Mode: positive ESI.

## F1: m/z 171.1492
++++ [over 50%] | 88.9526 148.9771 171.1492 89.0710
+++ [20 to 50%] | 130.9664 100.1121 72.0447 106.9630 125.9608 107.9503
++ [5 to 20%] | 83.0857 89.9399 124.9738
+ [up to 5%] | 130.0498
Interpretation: Likely formula C9H18N2O ([M+H]+, ion C9H19N2O+). Some main peaks are unassigned, so the spectrum may be mixed. Eluted at 5.9 min.

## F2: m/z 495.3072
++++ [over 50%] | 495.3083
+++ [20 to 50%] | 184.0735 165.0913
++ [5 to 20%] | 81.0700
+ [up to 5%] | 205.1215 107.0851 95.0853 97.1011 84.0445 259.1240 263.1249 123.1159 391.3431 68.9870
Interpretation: Low-mass fragments fit 107.0851 C8H11+, 97.1011 C7H13+, 95.0853 C7H11+, 84.0445 C4H6NO+, 81.0700 C6H9+. Formula candidates: C26H43N2O7+ 0.26. Eluted at 5.7 min.

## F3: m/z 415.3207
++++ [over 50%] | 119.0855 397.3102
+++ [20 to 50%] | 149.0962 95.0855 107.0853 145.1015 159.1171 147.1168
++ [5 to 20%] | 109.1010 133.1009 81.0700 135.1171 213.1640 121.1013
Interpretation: Likely trihydroxycholestanoic acid, CC(CCCC(C)C1CCC2C3C(O)CC4CC(O)CCC4(C)C3CC(O)C12C)C(=O)O or a close isomer (C27H46O5, [M+H-2H2O]+). Likely class: Steroids and steroid derivatives. Estimated probability 0.78. Eluted at 5.8 min.
Peaks:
  397.3102: C27H41O2+ (loss of H2O)
  213.1640: C16H21+
  159.1171: C12H15+
  149.0962: C10H13O+
  147.1168: C11H15+
  145.1015: C11H13+
  135.1171: C10H15+
  133.1009: C10H13+
  121.1013: C9H13+
  119.0855: C9H11+
  109.1010: C8H13+
  107.0853: C8H11+
  95.0855: C7H11+
  81.0700: C6H9+
Candidates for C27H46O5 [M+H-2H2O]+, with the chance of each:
  trihydroxycholestanoic acid, CC(CCCC(C)C1CCC2C3C(O)CC4CC(O)CCC4(C)C3CC(O)C12C)C(=O)O 10%
  CC(CCCC(C)C1CC(O)C2C3C(O)CC4CC(O)CCC4(C)C3CCC12C)C(=O)O 6%
  CCC1C(O)C2C(CC(O)C3(C)C(C(C)CC(C)C(=O)O)CCC23)C2(C)CCC(O)CC12 4%
  not listed 80%

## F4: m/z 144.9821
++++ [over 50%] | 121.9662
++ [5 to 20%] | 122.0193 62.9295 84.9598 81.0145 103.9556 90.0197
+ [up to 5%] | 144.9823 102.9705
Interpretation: Reads as inorganic or metal-containing ion. Estimated probability 0.80. Eluted at 6.0 min.

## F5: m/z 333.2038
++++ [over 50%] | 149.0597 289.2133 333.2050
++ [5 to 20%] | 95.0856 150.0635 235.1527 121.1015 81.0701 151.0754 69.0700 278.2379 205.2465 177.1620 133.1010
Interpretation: Best ion formula, uncertain: C18H30NaO4+. Estimated probability 0.55. Eluted at 5.7 min.
Peaks:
  333.2050: C18H30NaO4+ precursor
  289.2133: C17H30NaO2+ (loss of CO2)
  151.0754: C9H11O2+ (loss of C9H19NaO2)
  149.0597: C9H9O2+ (loss of C9H21NaO2)
  133.1010: C10H13+
  121.1015: C9H13+
  95.0856: C7H11+
  81.0701: C6H9+
  69.0700: C5H9+

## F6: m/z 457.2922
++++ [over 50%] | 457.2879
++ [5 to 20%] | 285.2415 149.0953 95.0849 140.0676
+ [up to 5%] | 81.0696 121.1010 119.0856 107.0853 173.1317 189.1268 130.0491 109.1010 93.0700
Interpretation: Low-mass fragments fit 173.1317 C13H17+, 121.1010 C9H13+, 119.0856 C9H11+, 109.1010 C8H13+, 107.0853 C8H11+, 95.0849 C7H11+, 93.0700 C7H9+, 81.0696 C6H9+. Eluted at 5.8 min.

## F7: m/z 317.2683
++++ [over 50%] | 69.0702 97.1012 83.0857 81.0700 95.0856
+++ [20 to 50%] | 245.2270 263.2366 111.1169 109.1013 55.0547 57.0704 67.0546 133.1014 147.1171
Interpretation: Likely 9,10-Dihydroxystearic acid, CCCCCCCCC(O)C(O)CCCCCCCC(=O)O or a close isomer (C18H36O4, [M+H]+). Likely class: Fatty Acyls. Estimated probability 0.84. Eluted at 5.8 min.
Peaks:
  263.2366: C18H31O+ (loss of 3 H2O)
  245.2270: C18H29+ (loss of H8O4)
  147.1171: C11H15+ (loss of C7H22O4)
  133.1014: C10H13+ (loss of C8H24O4)
  111.1169: C8H15+
  109.1013: C8H13+
  97.1012: C7H13+
  95.0856: C7H11+
  83.0857: C6H11+
  81.0700: C6H9+
  69.0702: C5H9+
  67.0546: C5H7+
  57.0704: C4H9+
  55.0547: C4H7+

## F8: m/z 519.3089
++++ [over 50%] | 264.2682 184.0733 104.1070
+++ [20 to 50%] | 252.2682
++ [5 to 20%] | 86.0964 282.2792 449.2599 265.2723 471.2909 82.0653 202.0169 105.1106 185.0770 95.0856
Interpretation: Low-mass fragments fit 104.1070 C5H14NO+, 95.0856 C7H11+, 86.0964 C5H12N+, 82.0653 C5H8N+. Possible markers: 104.1070 (choline). Formula candidates: C25H47N2O7S+ 0.12. Eluted at 5.8 min.

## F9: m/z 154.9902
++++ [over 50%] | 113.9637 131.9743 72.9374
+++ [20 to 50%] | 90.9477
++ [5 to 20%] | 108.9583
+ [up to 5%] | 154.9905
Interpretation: Reads as inorganic or metal-containing ion. Estimated probability 0.80. Eluted at 5.8 min.

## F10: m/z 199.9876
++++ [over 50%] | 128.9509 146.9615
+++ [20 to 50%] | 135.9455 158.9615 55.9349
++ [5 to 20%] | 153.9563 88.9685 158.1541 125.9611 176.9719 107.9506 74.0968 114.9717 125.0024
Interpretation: Reads as inorganic or metal-containing ion. Estimated probability 0.80. Eluted at 6.0 min.

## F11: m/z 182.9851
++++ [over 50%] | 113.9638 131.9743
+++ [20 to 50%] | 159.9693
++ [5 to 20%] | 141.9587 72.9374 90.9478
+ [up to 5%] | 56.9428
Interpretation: Reads as inorganic or metal-containing ion. Estimated probability 0.80. Eluted at 5.8 min.

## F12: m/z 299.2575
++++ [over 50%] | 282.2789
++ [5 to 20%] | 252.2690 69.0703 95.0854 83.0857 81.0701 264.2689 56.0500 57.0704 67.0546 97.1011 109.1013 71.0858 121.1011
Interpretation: Likely formula C18H34O3 ([M+H]+, ion C18H35O3+). Some main peaks are unassigned, so the spectrum may be mixed. Eluted at 5.8 min.

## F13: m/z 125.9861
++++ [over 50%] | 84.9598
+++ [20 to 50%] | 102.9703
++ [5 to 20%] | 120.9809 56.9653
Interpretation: Reads as calcium adduct ion (CaC3H4NO2+). Estimated probability 0.65. Eluted at 5.6 min.

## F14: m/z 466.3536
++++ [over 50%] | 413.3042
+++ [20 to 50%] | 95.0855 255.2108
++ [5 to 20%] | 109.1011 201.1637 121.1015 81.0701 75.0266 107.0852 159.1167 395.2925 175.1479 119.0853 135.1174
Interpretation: Likely formula C27H44O5 ([M+NH4]+, ion C27H48NO5+). Likely class: Steroids and steroid derivatives. Estimated probability 0.79. Eluted at 5.9 min.
Peaks:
  413.3042: C27H41O3+ (loss of 2 H2O + NH3)
  255.2108: C19H27+
  201.1637: C15H21+
  175.1479: C13H19+
  159.1167: C12H15+
  135.1174: C10H15+
  121.1015: C9H13+
  119.0853: C9H11+
  109.1011: C8H13+
  107.0852: C8H11+
  95.0855: C7H11+
  81.0701: C6H9+
Candidates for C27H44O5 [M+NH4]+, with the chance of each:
  CC(CCC(O)C(C)C(=O)O)C1CCC2C3C(O)C=C4CC(O)CCC4(C)C3CCC12C 11%
  CC(CC=CC(CO)C(=O)O)C1CCC2C3C(O)CC4CC(O)CCC4(C)C3CCC12C (in silico) 4%
  not listed 85%

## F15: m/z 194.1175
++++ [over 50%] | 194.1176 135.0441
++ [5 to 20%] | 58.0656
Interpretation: Tentatively (4-carboxyphenyl)methyl-trimethylazanium, C[N+](C)(C)Cc1ccc(C(=O)O)cc1 (C11H16NO2, [M]+). Estimated probability 0.58. Eluted at 5.7 min.
Peaks:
  194.1176: C11H16NO2+ precursor
  135.0441: C8H7O2+ (loss of C3H9N)
  58.0656: C3H8N+ (loss of C8H8O2)
Candidates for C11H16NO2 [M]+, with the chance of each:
  (4-carboxyphenyl)methyl-trimethylazanium, C[N+](C)(C)Cc1ccc(C(=O)O)cc1 58%
  (3-carboxyphenyl)methyl-trimethylazanium, C[N+](C)(C)Cc1cccc(C(=O)O)c1 6%
  not listed 36%

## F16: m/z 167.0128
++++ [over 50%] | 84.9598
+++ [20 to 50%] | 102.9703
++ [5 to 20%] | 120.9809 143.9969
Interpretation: Reads as inorganic or metal-containing ion. Estimated probability 0.80. Eluted at 5.8 min.

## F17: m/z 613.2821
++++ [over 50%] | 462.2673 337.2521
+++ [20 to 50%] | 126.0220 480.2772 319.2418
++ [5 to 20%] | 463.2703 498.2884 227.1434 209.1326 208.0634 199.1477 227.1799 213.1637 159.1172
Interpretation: [M+NH4]+ of C26H45NO10S2; a weak lead is 3-Sulfocholyltaurine, CC(CCC(=O)NCCS(=O)(=O)O)C1CCC2C3C(O)CC4CC(OS(=O)(=O)O)CCC4(C)C3CC(O)C12C or something close to it. Likely class: Steroids and steroid derivatives. Estimated probability 0.52. Eluted at 5.9 min.
Peaks:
  227.1799: C17H23+
  227.1434: C16H19O+
  213.1637: C16H21+
  208.0634: C7H14NO4S+
  199.1477: C15H19+
  159.1172: C12H15+
  126.0220: C2H8NO3S+
Candidates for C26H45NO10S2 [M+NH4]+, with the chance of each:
  3-Sulfocholyltaurine, CC(CCC(=O)NCCS(=O)(=O)O)C1CCC2C3C(O)CC4CC(OS(=O)(=O)O)CCC4(C)C3CC(O)C12C 28%
  CC(CCC(=O)NCCS(=O)(=O)O)C1CCC2C3C(OS(=O)(=O)O)CC4CC(O)CCC4(C)C3CC(O)C12C 14%
  CC(CCC(=O)NCCS(=O)(=O)O)C1CCC2C3C(O)CC4CC(O)CCC4(C)C3CC(OS(=O)(=O)O)C12C (in silico) 3%
  not listed 55%

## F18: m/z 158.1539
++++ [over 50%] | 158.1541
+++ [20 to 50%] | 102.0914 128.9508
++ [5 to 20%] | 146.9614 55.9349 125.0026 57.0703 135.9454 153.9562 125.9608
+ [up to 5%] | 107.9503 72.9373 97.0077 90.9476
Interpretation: Likely formula C9H19NO ([M+H]+, ion C9H20NO+). Eluted at 5.7 min.

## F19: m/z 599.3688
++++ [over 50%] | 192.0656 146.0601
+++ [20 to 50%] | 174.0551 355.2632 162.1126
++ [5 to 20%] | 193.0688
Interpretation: Best ion formula, uncertain: C34H51N2O7+. Estimated probability 0.66. Eluted at 5.9 min.
Peaks:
  355.2632: C24H35O2+
  192.0656: C10H10NO3+
  174.0551: C10H8NO2+
  162.1126: C7H16NO3+
  146.0601: C9H8NO+
Candidates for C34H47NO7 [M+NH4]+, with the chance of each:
  CC(CCC(=O)O)C1CCC2C3C(O)CC4CC(OC(=O)CC5C(=O)Nc6ccccc65)CCC4(C)C3CC(O)C12C (in silico) 21%
  not listed 79%

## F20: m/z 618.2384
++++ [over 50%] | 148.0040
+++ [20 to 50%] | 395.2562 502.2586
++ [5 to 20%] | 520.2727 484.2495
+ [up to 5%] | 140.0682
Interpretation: [M+Na]+ of C26H45NO10S2; a weak lead is 3-Sulfocholyltaurine, CC(CCC(=O)NCCS(=O)(=O)O)C1CCC2C3C(O)CC4CC(OS(=O)(=O)O)CCC4(C)C3CC(O)C12C or something close to it. Likely class: Steroids and steroid derivatives. Estimated probability 0.51. Eluted at 6.0 min.
Peaks:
  520.2727: C26H43NNaO6S+ (loss of H2O4S)
  484.2495: C25H40O7S+•
  140.0682: C5H11NNaO2+
Candidates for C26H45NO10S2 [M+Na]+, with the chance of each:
  3-Sulfocholyltaurine, CC(CCC(=O)NCCS(=O)(=O)O)C1CCC2C3C(O)CC4CC(OS(=O)(=O)O)CCC4(C)C3CC(O)C12C 14%
  CC(CCC(=O)NCCS(=O)(=O)O)C1CCC2C3C(OS(=O)(=O)O)CC4CC(O)CCC4(C)C3CC(O)C12C 9%
  CC(CCC(=O)NCCS(=O)(=O)O)C1CCC2C3C(OS(=O)(=O)O)C(O)C4CC(O)CCC4(C)C3CCC12C 7%
  not listed 70%

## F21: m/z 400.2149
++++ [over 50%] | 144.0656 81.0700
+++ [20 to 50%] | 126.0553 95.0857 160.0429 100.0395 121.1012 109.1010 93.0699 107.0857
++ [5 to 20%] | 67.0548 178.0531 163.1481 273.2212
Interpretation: Best ion formula, uncertain: C20H34NO5S+. Estimated probability 0.69. Eluted at 5.6 min.
Peaks:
  273.2212: C19H29O+ (loss of CH5NO4S)
  178.0531: C6H12NO3S+
  163.1481: C12H19+
  160.0429: C6H10NO2S+
  144.0656: C6H10NO3+
  126.0553: C6H8NO2+
  121.1012: C9H13+
  109.1010: C8H13+
  107.0857: C8H11+
  100.0395: C4H6NO2+
  95.0857: C7H11+
  93.0699: C7H9+
  81.0700: C6H9+
  67.0548: C5H7+

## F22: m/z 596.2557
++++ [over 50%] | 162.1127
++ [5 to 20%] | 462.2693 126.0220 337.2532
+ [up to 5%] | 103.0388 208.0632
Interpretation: Likely formula C26H45NO10S2 ([M+H]+, ion C26H46NO10S2+). Estimated probability 0.73. Eluted at 5.7 min.
Peaks:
  337.2532: C24H33O+
  208.0632: C7H14NO4S+
  162.1127: C7H16NO3+
  126.0220: C2H8NO3S+
  103.0388: C4H7O3+
Candidates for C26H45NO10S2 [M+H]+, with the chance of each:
  3-Sulfocholyltaurine, CC(CCC(=O)NCCS(=O)(=O)O)C1CCC2C3C(O)CC4CC(OS(=O)(=O)O)CCC4(C)C3CC(O)C12C 27%
  CC(CCC(=O)NCCS(=O)(=O)O)C1CCC2C3C(OS(=O)(=O)O)CC4CC(O)CCC4(C)C3CC(O)C12C 3%
  not listed 70%

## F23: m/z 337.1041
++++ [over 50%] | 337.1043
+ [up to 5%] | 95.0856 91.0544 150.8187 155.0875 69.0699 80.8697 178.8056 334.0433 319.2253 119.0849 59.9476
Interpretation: Best ion formula, uncertain: C18H18NaO5+. Eluted at 5.8 min.

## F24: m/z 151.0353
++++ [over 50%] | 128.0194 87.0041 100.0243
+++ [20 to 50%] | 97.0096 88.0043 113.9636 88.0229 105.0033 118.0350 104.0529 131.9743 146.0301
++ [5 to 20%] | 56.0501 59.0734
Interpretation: Reads as magnesium adduct ion (MgC5H7N2O2+). Estimated probability 0.64. Eluted at 5.7 min.

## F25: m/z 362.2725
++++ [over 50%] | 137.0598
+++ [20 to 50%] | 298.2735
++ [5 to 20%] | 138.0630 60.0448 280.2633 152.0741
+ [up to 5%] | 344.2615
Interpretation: Likely formula C19H39NO3S ([M+H]+, ion C19H40NO3S+). This scan alone may not settle the call. Estimated probability 0.83. Eluted at 5.9 min.
Peaks:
  344.2615: C19H38NO2S+ (loss of H2O)
  298.2735: C18H36NO2+ (loss of CH4OS)
  280.2633: C18H34NO+ (loss of CH6O2S)
  152.0741: C5H14NO2S+
  137.0598: C8H9O2+
  60.0448: C2H6NO+
Candidates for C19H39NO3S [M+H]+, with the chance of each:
  CCCCCCCCCCCCCC(=O)NC(CO)CCS(C)=O (in silico) 15%
  not listed 85%

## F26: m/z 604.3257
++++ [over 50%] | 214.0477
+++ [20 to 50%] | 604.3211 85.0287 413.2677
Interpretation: Best ion formula, uncertain: C34H47NNaO7+. Estimated probability 0.64. Eluted at 5.9 min.
Peaks:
  604.3211: C34H47NNaO7+ precursor
  214.0477: C10H9NNaO3+
  85.0287: C4H5O2+
Candidates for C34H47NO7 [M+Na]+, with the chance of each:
  CC(CCC(=O)O)C1CCC2C3C(O)CC4CC(OC(=O)CC5C(=O)Nc6ccccc65)CCC4(C)C3CC(O)C12C (in silico) 23%
  not listed 77%

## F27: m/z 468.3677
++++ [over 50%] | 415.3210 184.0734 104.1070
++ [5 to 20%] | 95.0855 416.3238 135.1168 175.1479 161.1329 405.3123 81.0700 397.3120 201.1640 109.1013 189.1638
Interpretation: Low-mass fragments fit 161.1329 C12H17+, 135.1168 C10H15+, 109.1013 C8H13+, 104.1070 C5H14NO+, 95.0855 C7H11+, 81.0700 C6H9+. Possible markers: 104.1070 (choline). Eluted at 5.6 min.

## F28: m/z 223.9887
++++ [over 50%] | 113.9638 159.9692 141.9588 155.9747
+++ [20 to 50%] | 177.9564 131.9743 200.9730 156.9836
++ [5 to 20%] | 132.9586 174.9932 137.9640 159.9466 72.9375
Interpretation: Reads as inorganic or metal-containing ion. Estimated probability 0.80. Eluted at 5.9 min.

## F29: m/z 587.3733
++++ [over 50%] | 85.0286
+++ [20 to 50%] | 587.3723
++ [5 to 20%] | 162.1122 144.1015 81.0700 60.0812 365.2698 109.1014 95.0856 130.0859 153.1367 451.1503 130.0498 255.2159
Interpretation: Low-mass fragments fit 130.0498 C5H8NO3+, 109.1014 C8H13+, 95.0856 C7H11+, 85.0286 C4H5O2+, 81.0700 C6H9+, 60.0812 C3H10N+. Possible markers: 85.0286 (the acylcarnitine marker). Eluted at 5.9 min.
